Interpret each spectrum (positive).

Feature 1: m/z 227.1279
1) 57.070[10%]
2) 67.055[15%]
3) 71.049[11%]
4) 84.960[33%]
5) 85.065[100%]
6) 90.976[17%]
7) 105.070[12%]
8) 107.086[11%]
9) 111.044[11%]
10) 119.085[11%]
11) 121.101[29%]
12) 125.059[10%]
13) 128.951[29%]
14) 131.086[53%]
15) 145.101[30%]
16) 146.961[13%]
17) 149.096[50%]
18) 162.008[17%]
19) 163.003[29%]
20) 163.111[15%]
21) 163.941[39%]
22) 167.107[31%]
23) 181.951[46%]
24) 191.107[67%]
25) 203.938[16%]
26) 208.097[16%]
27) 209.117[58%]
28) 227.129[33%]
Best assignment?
Ion C12H19O4+, likely [M+H]+ of C12H18O4; structure open. tR 145 s.
Peaks: 227.129 precursor | 209.117 C12H17O3+ (H2O lost) | 191.107 C12H15O2+ (2 H2O lost) | 167.107 C10H15O2+ (C2H4O2 lost) | 163.111 C11H15O+ (CH2O2 + H2O lost) | 149.096 C10H13O+ (C2H6O3 lost) | 145.101 C11H13+ (CH6O4 lost) | 131.086 C10H11+ (C2H8O4 lost) | 125.059 C7H9O2+ | 121.101 C9H13+ | 119.085 C9H11+ | 111.044 C6H7O2+ | 107.086 C8H11+ | 105.070 C8H9+ | 85.065 C5H9O+ | 71.049 C4H7O+ | 67.055 C5H7+ | 57.070 C4H9+
Candidates for C12H18O4 [M+H]+, with the chance of each: 12-hydroxyjasmonic acid, O=C(O)CC1CCC(=O)C1CC=CCCO: 0.14 | 5-[2-(5-acetyloxolan-2-yl)ethyl]oxolan-2-one, CC(=O)C1CCC(CCC2CCC(=O)O2)O1: 0.03 | not listed: 0.83

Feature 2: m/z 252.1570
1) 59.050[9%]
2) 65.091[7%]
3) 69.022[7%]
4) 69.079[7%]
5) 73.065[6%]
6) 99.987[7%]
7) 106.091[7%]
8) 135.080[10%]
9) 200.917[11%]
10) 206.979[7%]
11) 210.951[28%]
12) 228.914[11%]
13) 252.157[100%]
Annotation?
By mass alone: 73.065 C4H9O+. tR 172 s.

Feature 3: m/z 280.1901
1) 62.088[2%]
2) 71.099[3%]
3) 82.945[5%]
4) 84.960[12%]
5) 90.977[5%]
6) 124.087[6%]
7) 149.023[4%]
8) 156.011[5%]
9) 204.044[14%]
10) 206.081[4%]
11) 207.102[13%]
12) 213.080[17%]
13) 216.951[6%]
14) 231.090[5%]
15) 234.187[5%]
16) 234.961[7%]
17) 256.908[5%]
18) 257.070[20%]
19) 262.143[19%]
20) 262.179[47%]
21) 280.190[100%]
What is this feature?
Tentative composition C16H26NO3+. tR 208 s.

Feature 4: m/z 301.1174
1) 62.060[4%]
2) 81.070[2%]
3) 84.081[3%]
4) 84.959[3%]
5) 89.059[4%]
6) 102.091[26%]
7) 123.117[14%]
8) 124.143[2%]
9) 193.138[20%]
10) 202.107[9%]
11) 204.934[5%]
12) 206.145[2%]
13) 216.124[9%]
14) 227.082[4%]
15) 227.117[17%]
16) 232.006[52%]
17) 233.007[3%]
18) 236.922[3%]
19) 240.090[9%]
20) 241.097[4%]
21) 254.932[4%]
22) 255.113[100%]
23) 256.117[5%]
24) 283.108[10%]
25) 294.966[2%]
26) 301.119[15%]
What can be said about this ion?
Ion C16H17N2O4+, likely [M+H]+ of C16H16N2O4; structure open. tR 171 s.
Peaks: 301.119 precursor | 283.108 C16H15N2O3+ (H2O lost) | 255.113 C15H15N2O2+ (CH2O2 lost) | 241.097 C14H13N2O2+ (C2H4O2 lost) | 227.117 C14H15N2O+ (C2H2O3 lost) | 227.082 C13H11N2O2+ (C3H6O2 lost)

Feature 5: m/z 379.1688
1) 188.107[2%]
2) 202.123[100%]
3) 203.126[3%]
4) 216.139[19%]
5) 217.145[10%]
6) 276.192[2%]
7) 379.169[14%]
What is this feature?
Tentative formulas, best first: C19H27N2O4S+ 0.23. tR 212 s.

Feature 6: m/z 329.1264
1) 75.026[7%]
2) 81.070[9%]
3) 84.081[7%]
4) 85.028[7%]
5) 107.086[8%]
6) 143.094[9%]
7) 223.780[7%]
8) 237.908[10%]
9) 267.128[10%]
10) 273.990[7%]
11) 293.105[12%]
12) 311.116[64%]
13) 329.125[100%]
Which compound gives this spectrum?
Neutral losses: H2O to 311.116, 2 H2O to 293.105. By mass alone: 107.086 C8H11+, 85.028 C4H5O2+, 84.081 C5H10N+, 81.070 C6H9+. Tentative formulas, best first: C13H21N4O4S+ 0.22. tR 195 s.

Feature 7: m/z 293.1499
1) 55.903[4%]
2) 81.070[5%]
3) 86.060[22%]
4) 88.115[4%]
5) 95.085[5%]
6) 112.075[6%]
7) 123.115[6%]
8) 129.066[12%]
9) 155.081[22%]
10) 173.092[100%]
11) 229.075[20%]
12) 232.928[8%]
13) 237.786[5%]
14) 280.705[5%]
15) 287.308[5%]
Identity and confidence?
By mass alone: 173.092 C7H13N2O3+, 155.081 C7H11N2O2+, 129.066 C5H9N2O2+, 86.060 C4H8NO+. Tentative formulas, best first: C15H21N2O4+ 0.44. tR 209 s.

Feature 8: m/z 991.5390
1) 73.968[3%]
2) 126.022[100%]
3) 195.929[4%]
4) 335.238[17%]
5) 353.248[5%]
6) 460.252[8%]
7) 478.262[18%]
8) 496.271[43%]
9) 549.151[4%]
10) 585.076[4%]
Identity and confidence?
Tentative composition C52H83N2O12S2+. This scan alone may not settle the call. tR 235 s.
Peaks: 478.262 C26H40NO5S+ | 460.252 C26H38NO4S+ | 126.022 C2H8NO3S+

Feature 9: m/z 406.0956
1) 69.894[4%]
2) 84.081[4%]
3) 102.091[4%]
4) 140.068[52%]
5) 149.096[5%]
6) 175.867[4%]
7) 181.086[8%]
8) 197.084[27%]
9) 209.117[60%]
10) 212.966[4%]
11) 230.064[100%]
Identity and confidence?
Neutral losses: C6H8O6 to 230.064. Tentative formulas, best first: C13H21NNaO12+ 0.60. If right, neutral C13H21NO12, [M+Na]+. Under C13H21NNaO12+: main product ions: 230.064 C7H13NNaO6+, 181.086 C10H13O3+, 149.096 C10H13O+, 140.068 C5H11NNaO2+, 102.091 C5H12NO+, 84.081 C5H10N+. tR 197 s.

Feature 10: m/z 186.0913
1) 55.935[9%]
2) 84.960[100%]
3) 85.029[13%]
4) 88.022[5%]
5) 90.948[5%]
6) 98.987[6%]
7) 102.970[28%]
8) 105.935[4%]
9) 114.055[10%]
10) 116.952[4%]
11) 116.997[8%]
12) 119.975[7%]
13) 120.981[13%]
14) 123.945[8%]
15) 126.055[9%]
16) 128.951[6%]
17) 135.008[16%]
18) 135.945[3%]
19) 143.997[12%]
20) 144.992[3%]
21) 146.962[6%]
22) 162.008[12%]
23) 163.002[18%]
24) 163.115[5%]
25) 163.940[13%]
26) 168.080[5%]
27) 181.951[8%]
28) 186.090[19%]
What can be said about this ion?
Tentative composition C12H12NO+. This spectrum alone may not be enough to confirm it. Much of the strong signal is not assigned to this ion. tR 243 s.

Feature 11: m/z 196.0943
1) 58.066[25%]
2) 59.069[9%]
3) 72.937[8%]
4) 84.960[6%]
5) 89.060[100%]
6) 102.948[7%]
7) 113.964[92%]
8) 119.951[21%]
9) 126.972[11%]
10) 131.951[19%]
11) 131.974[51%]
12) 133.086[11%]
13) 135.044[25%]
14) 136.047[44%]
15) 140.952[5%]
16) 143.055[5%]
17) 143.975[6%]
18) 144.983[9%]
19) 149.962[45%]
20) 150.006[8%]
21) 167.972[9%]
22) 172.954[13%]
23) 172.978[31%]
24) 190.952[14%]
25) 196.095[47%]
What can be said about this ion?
Composition C8H15NNaO3+; not identified further. This ion alone may not settle the call. Much of the strong signal is not assigned to this ion. tR 144 s.

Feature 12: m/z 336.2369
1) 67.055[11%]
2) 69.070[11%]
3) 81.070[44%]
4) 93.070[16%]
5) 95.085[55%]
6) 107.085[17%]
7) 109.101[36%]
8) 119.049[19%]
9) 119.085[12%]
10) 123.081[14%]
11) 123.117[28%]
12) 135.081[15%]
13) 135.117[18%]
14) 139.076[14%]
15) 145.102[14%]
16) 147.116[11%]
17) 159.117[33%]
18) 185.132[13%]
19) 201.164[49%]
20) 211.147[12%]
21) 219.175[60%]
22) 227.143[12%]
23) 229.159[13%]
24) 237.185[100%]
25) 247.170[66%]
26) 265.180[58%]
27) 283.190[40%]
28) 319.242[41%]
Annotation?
Ion C16H34NO6+, likely [M+NH4]+ of C16H30O6; structure open. Class: Fatty Acyls. tR 225 s.
Peaks: 283.190 C16H27O4+ (2 H2O + NH3 lost) | 265.180 C16H25O3+ (H9NO3 lost) | 237.185 C15H25O2+ (CH9NO4 lost) | 219.175 C15H23O+ | 201.164 C15H21+ | 159.117 C12H15+ | 147.116 C11H15+ | 145.102 C11H13+ | 139.076 C8H11O2+ | 135.117 C10H15+ | 135.081 C9H11O+ | 123.117 C9H15+ | 123.081 C8H11O+ | 119.085 C9H11+ | 119.049 C8H7O+ | 109.101 C8H13+ | 107.085 C8H11+ | 95.085 C7H11+ | 93.070 C7H9+ | 81.070 C6H9+ | 69.070 C5H9+ | 67.055 C5H7+
Candidates for C16H30O6 [M+NH4]+, with the chance of each: 7,8-dihydroxyhexadecanedioic acid, O=C(O)CCCCCCCC(O)C(O)CCCCCC(=O)O: 0.14 | not listed: 0.86

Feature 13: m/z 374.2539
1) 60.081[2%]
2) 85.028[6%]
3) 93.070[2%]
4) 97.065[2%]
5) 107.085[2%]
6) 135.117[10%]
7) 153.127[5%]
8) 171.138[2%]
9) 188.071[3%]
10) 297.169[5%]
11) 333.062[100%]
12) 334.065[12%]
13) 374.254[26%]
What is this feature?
By mass alone: 153.127 C10H17O+, 135.117 C10H15+, 85.028 C4H5O2+. tR 216 s.

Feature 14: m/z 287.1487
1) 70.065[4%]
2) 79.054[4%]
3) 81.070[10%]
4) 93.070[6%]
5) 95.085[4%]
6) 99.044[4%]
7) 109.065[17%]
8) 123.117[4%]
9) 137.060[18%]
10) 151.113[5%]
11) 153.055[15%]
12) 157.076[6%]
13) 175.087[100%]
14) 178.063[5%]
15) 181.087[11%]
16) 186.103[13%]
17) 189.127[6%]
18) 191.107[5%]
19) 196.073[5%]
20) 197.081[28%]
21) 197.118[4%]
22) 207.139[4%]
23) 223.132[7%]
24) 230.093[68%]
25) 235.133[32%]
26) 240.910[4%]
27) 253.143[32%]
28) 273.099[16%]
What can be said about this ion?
By mass alone: 157.076 C10H9N2+, 153.055 C8H9O3+, 109.065 C7H9O+, 93.070 C7H9+, 81.070 C6H9+. tR 193 s.

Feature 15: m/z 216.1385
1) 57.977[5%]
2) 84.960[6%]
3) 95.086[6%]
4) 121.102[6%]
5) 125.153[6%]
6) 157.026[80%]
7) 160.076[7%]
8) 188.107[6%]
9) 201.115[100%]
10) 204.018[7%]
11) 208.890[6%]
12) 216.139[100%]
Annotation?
Composition C14H18NO+; not identified further. This scan alone may not settle the call. tR 190 s.
Peaks: 216.139 precursor | 201.115 C13H15NO+• | 188.107 C12H14NO+ (C2H4 lost) | 160.076 C10H10NO+ (C4H8 lost) | 121.102 C9H13+ (C5H5NO lost) | 95.086 C7H11+

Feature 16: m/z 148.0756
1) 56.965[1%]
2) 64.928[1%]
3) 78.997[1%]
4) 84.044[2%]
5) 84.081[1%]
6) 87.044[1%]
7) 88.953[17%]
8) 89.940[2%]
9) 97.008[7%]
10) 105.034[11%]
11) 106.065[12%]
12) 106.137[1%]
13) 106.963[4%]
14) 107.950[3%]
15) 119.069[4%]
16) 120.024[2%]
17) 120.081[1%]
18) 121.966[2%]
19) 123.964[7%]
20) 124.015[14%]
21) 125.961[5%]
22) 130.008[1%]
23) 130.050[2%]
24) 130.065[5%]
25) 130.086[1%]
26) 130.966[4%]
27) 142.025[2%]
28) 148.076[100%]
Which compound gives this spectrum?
Ion C9H10NO+, likely [M+H]+ of C9H9NO; structure open. tR 180 s.

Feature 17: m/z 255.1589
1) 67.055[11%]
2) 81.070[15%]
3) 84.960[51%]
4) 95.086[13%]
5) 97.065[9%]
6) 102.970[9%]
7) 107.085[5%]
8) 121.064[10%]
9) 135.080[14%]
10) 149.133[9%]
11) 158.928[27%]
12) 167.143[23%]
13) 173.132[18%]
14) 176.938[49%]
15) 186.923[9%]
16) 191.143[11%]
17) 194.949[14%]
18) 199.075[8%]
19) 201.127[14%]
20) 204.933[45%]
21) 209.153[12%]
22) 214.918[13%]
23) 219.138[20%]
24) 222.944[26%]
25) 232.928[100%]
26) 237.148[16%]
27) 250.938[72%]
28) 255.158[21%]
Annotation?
Composition C14H23O4+; not identified further. This ion alone may not settle the call. Much of the strong signal is not assigned to this ion. tR 195 s.

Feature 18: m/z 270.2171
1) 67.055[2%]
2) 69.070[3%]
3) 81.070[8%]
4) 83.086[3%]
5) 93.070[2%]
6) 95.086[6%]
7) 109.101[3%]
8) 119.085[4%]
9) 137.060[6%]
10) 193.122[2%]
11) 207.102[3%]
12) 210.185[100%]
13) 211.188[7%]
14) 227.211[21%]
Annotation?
Ion C14H28N3O2+, likely [M+H]+ of C14H27N3O2; structure open. tR 221 s.
Peaks: 227.211 C13H27N2O+ (HNCO lost) | 210.185 C13H24NO+ (CH4N2O lost) | 137.060 C8H9O2+ | 95.086 C7H11+ | 81.070 C6H9+

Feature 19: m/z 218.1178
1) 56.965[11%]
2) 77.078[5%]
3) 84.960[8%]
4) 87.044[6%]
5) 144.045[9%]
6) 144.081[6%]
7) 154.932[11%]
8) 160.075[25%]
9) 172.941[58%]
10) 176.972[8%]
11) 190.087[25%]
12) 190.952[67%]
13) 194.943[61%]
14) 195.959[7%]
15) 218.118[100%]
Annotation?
Composition C13H16NO2+; not identified further. Possibly formed in the source. tR 146 s.
